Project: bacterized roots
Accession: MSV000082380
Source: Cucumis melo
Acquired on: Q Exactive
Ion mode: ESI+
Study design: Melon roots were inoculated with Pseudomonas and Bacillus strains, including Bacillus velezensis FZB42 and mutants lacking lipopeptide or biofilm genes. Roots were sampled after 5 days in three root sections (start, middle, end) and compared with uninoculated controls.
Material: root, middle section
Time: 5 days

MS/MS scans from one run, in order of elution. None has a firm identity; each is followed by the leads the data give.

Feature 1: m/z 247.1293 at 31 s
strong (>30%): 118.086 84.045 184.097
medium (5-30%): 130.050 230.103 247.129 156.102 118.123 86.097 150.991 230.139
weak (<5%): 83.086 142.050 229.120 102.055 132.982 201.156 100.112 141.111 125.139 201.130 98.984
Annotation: Likely gamma-glutamylvaline, CC(C)C(NC(=O)CCC(N)C(=O)O)C(=O)O (C10H18N2O5, [M+H]+). (p = 0.71).
Candidates for C10H18N2O5 [M+H]+, with the chance of each: gamma-glutamylvaline, CC(C)C(NC(=O)CCC(N)C(=O)O)C(=O)O (71%) | 2-amino-5-[[(1S)-1-carboxybutyl]amino]-5-oxopentanoic acid, CCCC(NC(=O)CCC(N)C(=O)O)C(=O)O (8%) | something else (21%)
Fragment ions: 84.045 = C4H6NO+ | 86.097 = C5H12N+ | 118.086 = C5H12NO2+ from *NC(C(=O)O)C(C)C | 118.123 = C6H16NO+ | 130.050 = C5H8NO3+ from *C(=O)CCC(N)C(=O)O | 156.102 = C8H14NO2+ (loss of C2H5NO3) | 184.097 = C9H14NO3+ (loss of CH5NO2) | 230.103 = C10H16NO5+ (loss of NH3) | 247.129 = precursor

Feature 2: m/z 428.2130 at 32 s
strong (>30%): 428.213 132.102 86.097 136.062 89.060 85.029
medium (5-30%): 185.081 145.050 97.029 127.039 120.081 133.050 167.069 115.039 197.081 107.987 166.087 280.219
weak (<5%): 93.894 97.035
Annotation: Best ion formula, uncertain: C17H34NO11+. The call may need more than this one scan. (p = 0.61).
Fragment ions: 85.029 = C4H5O2+ | 89.060 = C4H9O2+ | 97.029 = C5H5O2+ | 115.039 = C5H7O3+ | 127.039 = C6H7O3+ | 133.050 = C5H9O4+ | 145.050 = C6H9O4+ | 166.087 = C9H12NO2+ | 185.081 = C9H13O4+ | 197.081 = C10H13O4+ | 428.213 = precursor

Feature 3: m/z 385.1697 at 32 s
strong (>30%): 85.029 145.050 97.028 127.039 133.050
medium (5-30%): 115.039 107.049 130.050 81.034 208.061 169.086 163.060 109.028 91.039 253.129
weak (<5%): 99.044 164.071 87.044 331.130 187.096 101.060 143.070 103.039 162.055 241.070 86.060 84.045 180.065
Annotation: Ion C15H29O11+, likely [M+H]+ of C15H28O11; structure open. (p = 0.73).
Fragment ions: 81.034 = C5H5O+ | 85.029 = C4H5O2+ | 91.039 = C3H7O3+ | 97.028 = C5H5O2+ | 99.044 = C5H7O2+ | 107.049 = C7H7O+ | 109.028 = C6H5O2+ | 115.039 = C5H7O3+ | 127.039 = C6H7O3+ | 133.050 = C5H9O4+ | 145.050 = C6H9O4+ | 163.060 = C6H11O5+ | 169.086 = C9H13O3+ | 253.129 = C10H21O7+

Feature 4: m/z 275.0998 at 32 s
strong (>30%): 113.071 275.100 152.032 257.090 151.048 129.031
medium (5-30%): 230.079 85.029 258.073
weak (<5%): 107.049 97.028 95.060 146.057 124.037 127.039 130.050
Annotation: Best ion formula, uncertain: C12H16N2NaO4+. (p = 0.54).
Candidates for C12H16N2O4 [M+Na]+, with the chance of each: NC(CCC(=O)NCc1ccccc1O)C(=O)O (21%) | NC(CCC(=O)NCc1ccc(O)cc1)C(=O)O (10%) | something else (69%)
Fragment ions: 85.029 = C4H5O2+ | 113.071 = C5H9N2O+ | 129.031 = C7H6NaO+ | 151.048 = C5H8N2NaO2+ | 152.032 = C5H7NNaO3+ | 230.079 = C11H13NNaO3+ (loss of CH3NO) | 257.090 = C12H14N2NaO3+ (loss of H2O) | 258.073 = C12H13NNaO4+ (loss of NH3) | 275.100 = precursor

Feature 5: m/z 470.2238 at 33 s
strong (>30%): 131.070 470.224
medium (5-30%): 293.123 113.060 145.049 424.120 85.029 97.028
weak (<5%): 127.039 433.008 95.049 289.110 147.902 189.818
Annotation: Ion C19H36NO12+, likely [M+NH4]+ of C19H32O12; structure open. (p = 0.72).
Fragment ions: 85.029 = C4H5O2+ | 97.028 = C5H5O2+ | 113.060 = C6H9O2+ | 131.070 = C6H11O3+ | 145.049 = C6H9O4+ | 293.123 = C12H21O8+ | 470.224 = precursor

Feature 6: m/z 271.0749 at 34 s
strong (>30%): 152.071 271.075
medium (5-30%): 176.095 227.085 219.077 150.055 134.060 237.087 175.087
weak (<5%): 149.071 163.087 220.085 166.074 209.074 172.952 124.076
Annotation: Tentatively Cc1ncc(CO)c(C2NC(C(=O)O)CS2)c1O (C11H14N2O4S, [M+H]+). Class: Carboxylic acids and derivatives. (p = 0.56).
Candidates for C11H14N2O4S [M+H]+, with the chance of each: Cc1ncc(CO)c(C2NC(C(=O)O)CS2)c1O (56%) | Cc1ncc(CO)c(C=NC(CS)C(=O)O)c1O (in silico) (7%) | something else (37%)
Fragment ions: 134.060 = C8H8NO+ | 149.071 = C8H9N2O+ | 150.055 = C8H8NO2+ | 152.071 = C8H10NO2+ | 163.087 = C9H11N2O+ | 175.087 = C10H11N2O+ (loss of CH4O3S) | 176.095 = C10H12N2O+• | 219.077 = C11H11N2O3+ (loss of H4OS) | 227.085 = C10H15N2O2S+ (loss of CO2) | 237.087 = C11H13N2O4+ (loss of H2S) | 271.075 = precursor

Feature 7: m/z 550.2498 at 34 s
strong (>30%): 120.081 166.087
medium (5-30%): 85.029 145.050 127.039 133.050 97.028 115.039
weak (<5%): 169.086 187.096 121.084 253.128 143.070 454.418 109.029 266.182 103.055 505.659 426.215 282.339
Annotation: Tentative formulas, best first: C24H40NO13+ 0.84. Top candidate: [M+NH4]+ of C24H36O13. If C24H40NO13+: fragments: 169.086 C9H13O3+, 166.087 C9H12NO2+, 145.050 C6H9O4+, 133.050 C5H9O4+, 127.039 C6H7O3+, 115.039 C5H7O3+, 97.028 C5H5O2+, 85.029 C4H5O2+.

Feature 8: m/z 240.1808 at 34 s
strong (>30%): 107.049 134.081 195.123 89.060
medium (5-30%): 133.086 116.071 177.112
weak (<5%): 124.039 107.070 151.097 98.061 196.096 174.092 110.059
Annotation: Tentatively 3,6,9,12-Tetraoxatetradecan-1-ol, CCOCCOCCOCCOCCO (C10H22O5, [M+NH4]+). Class: Organooxygen compounds. This scan alone may not settle the call. (p = 0.67).
Candidates for C10H22O5 [M+NH4]+, with the chance of each: 3,6,9,12-Tetraoxatetradecan-1-ol, CCOCCOCCOCCOCCO (67%) | something else (33%)
Fragment ions: 89.060 = C4H9O2+ | 107.049 = C7H7O+ | 177.112 = C8H17O4+ (loss of C2H9NO) | 195.123 = C8H19O5+ (loss of C2H7N)

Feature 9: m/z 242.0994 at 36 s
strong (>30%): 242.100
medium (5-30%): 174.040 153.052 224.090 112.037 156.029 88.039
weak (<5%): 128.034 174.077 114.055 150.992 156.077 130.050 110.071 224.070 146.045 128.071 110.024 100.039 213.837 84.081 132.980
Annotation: Composition C9H17NNaO5+; not identified further. (p = 0.97).
Fragment ions: 88.039 = C3H6NO2+ | 112.037 = C3H7NNaO2+ | 114.055 = C5H8NO2+ | 128.034 = C5H6NO3+ | 128.071 = C6H10NO2+ | 130.050 = C5H8NO3+ | 146.045 = C5H8NO4+ (loss of C4H9NaO) | 153.052 = C6H10NaO3+ (loss of C3H7NO2) | 174.077 = C7H12NO4+ (loss of C2H5NaO) | 224.090 = C9H15NNaO4+ (loss of H2O) | 242.100 = precursor

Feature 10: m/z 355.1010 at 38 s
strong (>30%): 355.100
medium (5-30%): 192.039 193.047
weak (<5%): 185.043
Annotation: Tentatively Leonuriside A, COc1cc(O)cc(OC)c1OC1OC(CO)C(O)C(O)C1O or a related isomer (C14H20O9, [M+Na]+). Class: Organooxygen compounds. (p = 0.52).
Candidates for C14H20O9 [M+Na]+, with the chance of each: Leonuriside A, COc1cc(O)cc(OC)c1OC1OC(CO)C(O)C(O)C1O (32%) | Koaburaside, COc1cc(OC2OC(CO)C(O)C(O)C2O)cc(OC)c1O (16%) | something else (52%)
Fragment ions: 185.043 = C6H10NaO5+ | 192.039 = C8H9NaO4+• | 193.047 = C8H10NaO4+ | 355.100 = precursor

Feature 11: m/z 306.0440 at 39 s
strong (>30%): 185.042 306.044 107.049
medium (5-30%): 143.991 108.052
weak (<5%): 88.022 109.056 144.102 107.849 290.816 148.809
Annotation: Likely CN(C)C(=S)SC1OC(CO)C(O)C(O)C1O (C9H17NO5S2, [M+Na]+). (p = 0.73).
Candidates for C9H17NO5S2 [M+Na]+, with the chance of each: CN(C)C(=S)SC1OC(CO)C(O)C(O)C1O (73%) | something else (27%)
Fragment ions: 88.022 = C3H6NS+ | 107.049 = C7H7O+ | 143.991 = C3H7NNaS2+ | 306.044 = precursor

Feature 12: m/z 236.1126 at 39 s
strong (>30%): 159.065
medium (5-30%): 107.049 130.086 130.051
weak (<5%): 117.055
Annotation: Likely triacetin, CC(=O)OCC(COC(C)=O)OC(C)=O (C9H14O6, [M+NH4]+). (p = 0.89).
Candidates for C9H14O6 [M+NH4]+, with the chance of each: triacetin, CC(=O)OCC(COC(C)=O)OC(C)=O (89%) | 1,1-diacetyloxypropan-2-yl acetate, CC(=O)OC(C)C(OC(C)=O)OC(C)=O (4%) | something else (7%)
Fragment ions: 107.049 = C7H7O+ | 159.065 = C7H11O4+ (loss of C2H7NO2)

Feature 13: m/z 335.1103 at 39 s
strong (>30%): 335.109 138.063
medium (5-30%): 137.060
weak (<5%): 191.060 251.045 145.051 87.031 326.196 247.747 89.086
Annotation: Composition C12H24KO8+; not identified further. Another ion of the same compound would help confirm this.

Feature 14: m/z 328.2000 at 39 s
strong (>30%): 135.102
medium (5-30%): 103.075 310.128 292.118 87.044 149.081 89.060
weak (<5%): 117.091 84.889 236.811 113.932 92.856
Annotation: Small ions: 135.102 C6H15O3+, 103.075 C5H11O2+, 89.060 C4H9O2+, 87.044 C4H7O2+.

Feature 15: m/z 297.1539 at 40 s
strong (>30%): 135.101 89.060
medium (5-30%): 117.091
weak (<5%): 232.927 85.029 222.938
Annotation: Best ion formula, uncertain: C12H25O8+. (p = 0.63).
Fragment ions: 89.060 = C4H9O2+ | 117.091 = C6H13O2+ | 135.101 = C6H15O3+

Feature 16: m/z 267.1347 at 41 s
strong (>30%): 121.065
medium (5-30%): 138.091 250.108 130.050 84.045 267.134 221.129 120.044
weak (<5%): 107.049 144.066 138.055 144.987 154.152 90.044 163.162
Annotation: Likely gamma-glutamyltyramine, NC(CCC(=O)NCCc1ccc(O)cc1)C(=O)O (C13H18N2O4, [M+H]+). Class: Carboxylic acids and derivatives. (p = 0.72).
Candidates for C13H18N2O4 [M+H]+, with the chance of each: gamma-glutamyltyramine, NC(CCC(=O)NCCc1ccc(O)cc1)C(=O)O (72%) | NC(=O)CCC(NCCc1ccc(O)cc1)C(=O)O (3%) | something else (25%)
Fragment ions: 84.045 = C4H6NO+ | 120.044 = C7H6NO+ | 121.065 = C8H9O+ from *CCc1ccc(O)cc1 | 130.050 = C5H8NO3+ from *C(=O)CCC(N)C(=O)O | 138.091 = C8H12NO+ from *NCCc1ccc(O)cc1 | 221.129 = C12H17N2O2+ (loss of CH2O2) | 250.108 = C13H16NO4+ (loss of NH3) | 267.134 = precursor

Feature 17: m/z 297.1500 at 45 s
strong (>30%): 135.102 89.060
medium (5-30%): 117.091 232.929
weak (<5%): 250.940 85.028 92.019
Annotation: Small ions: 135.102 C6H15O3+, 117.091 C6H13O2+, 89.060 C4H9O2+. Tentative formulas, best first: C19H21O3+ 0.30.

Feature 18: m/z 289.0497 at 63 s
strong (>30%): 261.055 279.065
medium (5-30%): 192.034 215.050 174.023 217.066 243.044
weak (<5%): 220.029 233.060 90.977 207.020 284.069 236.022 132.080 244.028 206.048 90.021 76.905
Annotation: Precursor loses CO to 261.055, C2H2O3 to 215.050.

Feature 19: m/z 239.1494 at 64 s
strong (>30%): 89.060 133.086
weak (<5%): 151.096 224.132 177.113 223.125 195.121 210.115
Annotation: Tentative formulas, best first: C10H23O6+ 0.87. Top candidate: [M+H]+ of C10H22O6. If C10H23O6+: peaks explained: 133.086 C6H13O3+, 89.060 C4H9O2+.
